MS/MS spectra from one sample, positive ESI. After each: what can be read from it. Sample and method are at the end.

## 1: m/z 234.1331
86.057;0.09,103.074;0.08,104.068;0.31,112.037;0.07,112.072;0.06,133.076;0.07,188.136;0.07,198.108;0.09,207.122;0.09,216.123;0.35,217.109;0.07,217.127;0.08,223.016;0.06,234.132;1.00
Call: Losses from the precursor: H2O to 216.123, HCN to 207.122. Fragments: 216.123 C10H18NO4+, 207.122 C9H19O5+, 103.074 C5H11O2+. [M+H]+ of C10H19NO5; best candidate, uncertain: Hopantenic acid, CC(C)(CO)C(O)C(=O)NCCCC(=O)O. It comes off at 1.8 min.

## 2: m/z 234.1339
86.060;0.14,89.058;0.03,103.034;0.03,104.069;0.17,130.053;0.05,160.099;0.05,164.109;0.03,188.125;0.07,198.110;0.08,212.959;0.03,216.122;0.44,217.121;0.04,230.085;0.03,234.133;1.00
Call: Losses from the precursor: H2O to 216.122. [M+H]+ of C10H19NO5; best candidate, uncertain: Hopantenic acid, CC(C)(CO)C(O)C(=O)NCCCC(=O)O. This scan alone may not settle the call. It comes off at 1.8 min.
Candidates for C10H19NO5 [M+H]+, with the chance of each: 54% Hopantenic acid, CC(C)(CO)C(O)C(=O)NCCCC(=O)O; 46% other

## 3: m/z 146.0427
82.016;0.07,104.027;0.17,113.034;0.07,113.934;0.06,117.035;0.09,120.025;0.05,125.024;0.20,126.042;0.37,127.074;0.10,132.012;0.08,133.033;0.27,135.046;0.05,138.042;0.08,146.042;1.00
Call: No formula scored well. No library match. It comes off at 1.8 min.

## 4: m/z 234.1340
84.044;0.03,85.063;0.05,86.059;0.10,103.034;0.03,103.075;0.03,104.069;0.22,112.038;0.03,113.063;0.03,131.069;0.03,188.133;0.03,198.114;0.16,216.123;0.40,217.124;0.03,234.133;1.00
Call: Losses from the precursor: H2O to 216.123. [M+H]+ of C10H19NO5; a weak lead is Hopantenic acid, CC(C)(CO)C(O)C(=O)NCCCC(=O)O or something close to it. This scan alone may not settle the call. It comes off at 1.8 min.
Candidates for C10H19NO5 [M+H]+, with the chance of each: 32% Hopantenic acid, CC(C)(CO)C(O)C(=O)NCCCC(=O)O; 4% Methyl pantothenate, COC(=O)CCNC(=O)C(O)C(C)(C)CO; 64% other

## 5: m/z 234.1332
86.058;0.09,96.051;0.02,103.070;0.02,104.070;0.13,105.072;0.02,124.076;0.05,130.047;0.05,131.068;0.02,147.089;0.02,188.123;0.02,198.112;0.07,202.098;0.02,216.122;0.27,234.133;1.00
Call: Losses from the precursor: H2O to 216.122, 2 H2O to 198.112. Fragment formulas: 216.122 C10H18NO4+, 198.112 C10H16NO3+, 124.076 C7H10NO+, 104.070 C4H10NO2+. [M+H]+ of C10H19NO5; a weak lead is Hopantenic acid, CC(C)(CO)C(O)C(=O)NCCCC(=O)O or something close to it. It comes off at 1.8 min.
Candidates for C10H19NO5 [M+H]+, with the chance of each: 33% Hopantenic acid, CC(C)(CO)C(O)C(=O)NCCCC(=O)O; 29% CC(CNC(=O)C(O)C(C)(C)CO)C(=O)O; 3% CC(CC(=O)O)NC(=O)C(O)C(C)(C)CO; 35% other

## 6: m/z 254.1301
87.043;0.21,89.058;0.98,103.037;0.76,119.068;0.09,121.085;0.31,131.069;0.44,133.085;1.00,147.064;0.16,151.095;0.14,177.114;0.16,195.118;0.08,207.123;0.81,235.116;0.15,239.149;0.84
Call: No formula scored well. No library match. It comes off at 1.8 min.

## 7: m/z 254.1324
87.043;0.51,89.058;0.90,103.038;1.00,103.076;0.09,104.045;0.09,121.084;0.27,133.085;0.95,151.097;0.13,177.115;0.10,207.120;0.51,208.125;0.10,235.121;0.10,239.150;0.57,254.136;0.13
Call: Fragments with one fitting formula: 103.038 C4H7O3+. No formula scored well. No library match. It comes off at 1.8 min.

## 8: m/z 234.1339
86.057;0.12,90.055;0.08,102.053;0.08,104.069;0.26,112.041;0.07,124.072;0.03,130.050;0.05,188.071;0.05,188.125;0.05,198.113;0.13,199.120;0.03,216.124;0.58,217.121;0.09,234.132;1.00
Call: Losses from the precursor: H2O to 216.124, 2 H2O to 198.113. Ion formula C10H20NO5+; adduct and structure open. This scan alone may not settle the call. It comes off at 1.8 min.

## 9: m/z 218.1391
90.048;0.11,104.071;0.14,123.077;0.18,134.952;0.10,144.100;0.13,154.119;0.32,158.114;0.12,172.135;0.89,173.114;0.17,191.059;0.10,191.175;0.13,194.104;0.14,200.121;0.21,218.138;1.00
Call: Ion formula C10H20NO4+; adduct and structure open. It comes off at 1.9 min.

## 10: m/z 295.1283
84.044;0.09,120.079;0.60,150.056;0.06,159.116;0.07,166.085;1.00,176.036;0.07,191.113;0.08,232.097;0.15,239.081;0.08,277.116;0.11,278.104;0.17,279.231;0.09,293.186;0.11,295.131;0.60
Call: Losses from the precursor: H2O to 277.116, C5H7NO3 to 166.085. Fragments with one fitting formula: 159.116 C12H15+, 84.044 C4H6NO+. No formula scored well. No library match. It comes off at 2.0 min.

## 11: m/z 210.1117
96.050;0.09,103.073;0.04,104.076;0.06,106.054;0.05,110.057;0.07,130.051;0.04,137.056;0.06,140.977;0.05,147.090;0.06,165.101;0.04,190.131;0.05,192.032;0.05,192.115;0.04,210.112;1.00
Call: Best ion formula, uncertain: C11H16NO3+. This scan alone may not settle the call. It comes off at 2.0 min.

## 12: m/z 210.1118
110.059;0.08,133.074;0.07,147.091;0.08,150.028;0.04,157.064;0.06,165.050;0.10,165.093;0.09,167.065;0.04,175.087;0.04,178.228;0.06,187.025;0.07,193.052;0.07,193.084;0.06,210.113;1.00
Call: Losses from the precursor: NH3 to 193.084. Assigned ions: 193.084 C11H13O3+, 157.064 C11H9O+, 110.059 C6H8NO+. C11H16NO3+; most likely C11H15NO3 as [M+H]+. No structure assigned. It comes off at 2.0 min.

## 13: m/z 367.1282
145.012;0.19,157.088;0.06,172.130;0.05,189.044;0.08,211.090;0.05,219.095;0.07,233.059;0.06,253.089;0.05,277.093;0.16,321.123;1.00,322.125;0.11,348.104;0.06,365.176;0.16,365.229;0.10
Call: Losses from the precursor: CH2O2 to 321.123. Assigned ions: 321.123 C19H17N2O3+, 233.059 C16H9O2+, 145.012 C5H5O5+. Best ion formula, uncertain: C20H19N2O5+. It comes off at 2.1 min.

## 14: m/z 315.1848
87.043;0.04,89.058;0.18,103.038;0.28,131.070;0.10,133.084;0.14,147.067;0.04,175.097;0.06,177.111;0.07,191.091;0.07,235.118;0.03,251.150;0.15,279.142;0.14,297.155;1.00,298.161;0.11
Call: Likely magnesium adduct ion: MgC15H31O3S+. It comes off at 2.1 min.

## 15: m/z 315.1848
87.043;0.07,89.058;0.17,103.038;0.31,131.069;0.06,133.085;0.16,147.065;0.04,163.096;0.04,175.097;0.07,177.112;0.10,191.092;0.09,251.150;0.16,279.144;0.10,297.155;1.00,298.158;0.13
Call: Likely magnesium adduct ion: MgC15H31O3S+. It comes off at 2.1 min.

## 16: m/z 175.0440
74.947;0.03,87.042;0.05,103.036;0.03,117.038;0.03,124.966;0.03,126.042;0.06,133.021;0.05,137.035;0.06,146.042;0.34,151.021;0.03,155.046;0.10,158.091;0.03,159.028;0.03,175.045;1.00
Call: No formula scored well. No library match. It comes off at 2.2 min.

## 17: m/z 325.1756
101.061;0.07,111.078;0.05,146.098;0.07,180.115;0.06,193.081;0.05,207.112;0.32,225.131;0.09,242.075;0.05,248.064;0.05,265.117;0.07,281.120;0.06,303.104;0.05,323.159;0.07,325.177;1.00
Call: Best ion formula, uncertain: C16H25N2O5+. This scan alone may not settle the call. It comes off at 2.2 min.

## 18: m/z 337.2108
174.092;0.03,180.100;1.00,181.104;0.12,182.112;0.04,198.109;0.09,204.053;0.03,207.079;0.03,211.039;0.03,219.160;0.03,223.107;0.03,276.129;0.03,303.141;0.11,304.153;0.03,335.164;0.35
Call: Peaks explained: 198.109 C8H17NNaO3+, 180.100 C8H15NNaO2+. Best ion formula, uncertain: C16H30N2NaO4+. It comes off at 2.3 min.

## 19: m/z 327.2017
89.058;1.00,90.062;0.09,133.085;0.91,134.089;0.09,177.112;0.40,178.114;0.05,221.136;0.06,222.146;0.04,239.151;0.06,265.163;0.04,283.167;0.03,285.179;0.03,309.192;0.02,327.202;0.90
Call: Best ion formula, uncertain: C14H31O8+. This scan alone may not settle the call. It comes off at 2.3 min.

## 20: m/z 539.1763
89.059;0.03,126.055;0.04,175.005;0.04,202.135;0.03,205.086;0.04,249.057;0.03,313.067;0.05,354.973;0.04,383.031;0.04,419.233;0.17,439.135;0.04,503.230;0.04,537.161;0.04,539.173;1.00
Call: Fragments with one fitting formula: 89.059 C4H9O2+. No formula scored well. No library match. It comes off at 2.4 min.

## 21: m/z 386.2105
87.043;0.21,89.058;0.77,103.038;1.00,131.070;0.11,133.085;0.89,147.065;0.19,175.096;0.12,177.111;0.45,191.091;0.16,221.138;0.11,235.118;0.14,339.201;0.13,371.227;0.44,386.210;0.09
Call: Likely magnesium adduct ion: MgC13H34N2O9+. It comes off at 2.5 min.

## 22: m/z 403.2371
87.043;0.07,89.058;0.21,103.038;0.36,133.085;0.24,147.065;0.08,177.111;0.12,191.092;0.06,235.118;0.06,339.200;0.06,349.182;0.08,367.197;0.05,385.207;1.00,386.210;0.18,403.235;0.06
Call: Likely magnesium adduct ion: MgC14H36N4O6Na+. It comes off at 2.5 min.

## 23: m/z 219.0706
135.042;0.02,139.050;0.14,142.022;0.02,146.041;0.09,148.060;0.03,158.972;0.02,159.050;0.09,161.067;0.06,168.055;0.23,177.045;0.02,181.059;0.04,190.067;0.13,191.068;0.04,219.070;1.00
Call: Losses from the precursor: C2H4O2 to 159.050. No formula scored well. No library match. It comes off at 2.5 min.

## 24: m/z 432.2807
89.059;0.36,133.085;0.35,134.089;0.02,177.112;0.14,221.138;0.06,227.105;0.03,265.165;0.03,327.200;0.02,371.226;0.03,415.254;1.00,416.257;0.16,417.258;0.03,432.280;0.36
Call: Losses from the precursor: NH3 to 415.254. Fragments: 415.254 C18H39O10+, 89.059 C4H9O2+. Likely Nonaethylene glycol, OCCOCCOCCOCCOCCOCCOCCOCCOCCO (C18H38O10, [M+NH4]+). Likely class: Organooxygen compounds. It comes off at 2.6 min.
Candidates for C18H38O10 [M+NH4]+, with the chance of each: 87% Nonaethylene glycol, OCCOCCOCCOCCOCCOCCOCCOCCOCCO; 13% other

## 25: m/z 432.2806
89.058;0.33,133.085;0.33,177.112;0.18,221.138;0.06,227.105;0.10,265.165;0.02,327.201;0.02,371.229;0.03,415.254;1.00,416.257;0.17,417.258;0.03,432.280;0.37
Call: Losses from the precursor: NH3 to 415.254. Peaks explained: 415.254 C18H39O10+, 133.085 C6H13O3+. Likely Nonaethylene glycol, OCCOCCOCCOCCOCCOCCOCCOCCOCCO (C18H38O10, [M+NH4]+). Likely class: Organooxygen compounds. It comes off at 2.6 min.
Candidates for C18H38O10 [M+NH4]+, with the chance of each: 87% Nonaethylene glycol, OCCOCCOCCOCCOCCOCCOCCOCCOCCO; 13% other

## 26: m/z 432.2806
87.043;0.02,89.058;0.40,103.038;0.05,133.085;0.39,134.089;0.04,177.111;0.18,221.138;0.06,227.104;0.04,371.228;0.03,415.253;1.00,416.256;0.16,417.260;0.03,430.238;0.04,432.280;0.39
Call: Losses from the precursor: NH3 to 415.253. Likely Nonaethylene glycol, OCCOCCOCCOCCOCCOCCOCCOCCOCCO (C18H38O10, [M+NH4]+). Likely class: Organooxygen compounds. It comes off at 2.6 min.
Candidates for C18H38O10 [M+NH4]+, with the chance of each: 87% Nonaethylene glycol, OCCOCCOCCOCCOCCOCCOCCOCCOCCO; 13% other

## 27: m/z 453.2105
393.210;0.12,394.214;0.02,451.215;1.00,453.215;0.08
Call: Ion formula C18H38KO10+; adduct and structure open. Another ion of the same compound would help confirm this. Much of the strong signal is not assigned to this ion. It comes off at 2.6 min.

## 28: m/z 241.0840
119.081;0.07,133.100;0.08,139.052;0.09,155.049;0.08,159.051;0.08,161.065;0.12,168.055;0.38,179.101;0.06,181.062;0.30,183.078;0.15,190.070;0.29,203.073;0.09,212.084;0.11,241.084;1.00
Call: Losses from the precursor: C2H4O2 to 181.062. Fragments with one fitting formula: 168.055 C10H6N3+, 133.100 C10H13+, 119.081 C4H11N2O2+. No formula scored well. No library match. It comes off at 2.7 min.

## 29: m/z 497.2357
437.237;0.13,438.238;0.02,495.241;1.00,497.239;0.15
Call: Best ion formula, uncertain: C20H42KO11+. Another ion of the same compound would help confirm this. Much of the strong signal is not assigned to this ion. It comes off at 2.7 min.

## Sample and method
Source: Homo sapiens
Mass spectrometer: maXis
Study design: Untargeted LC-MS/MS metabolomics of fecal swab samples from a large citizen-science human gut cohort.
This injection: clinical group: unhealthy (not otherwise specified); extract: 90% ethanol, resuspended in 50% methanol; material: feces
Title: AmericanGut3K dataset
Repository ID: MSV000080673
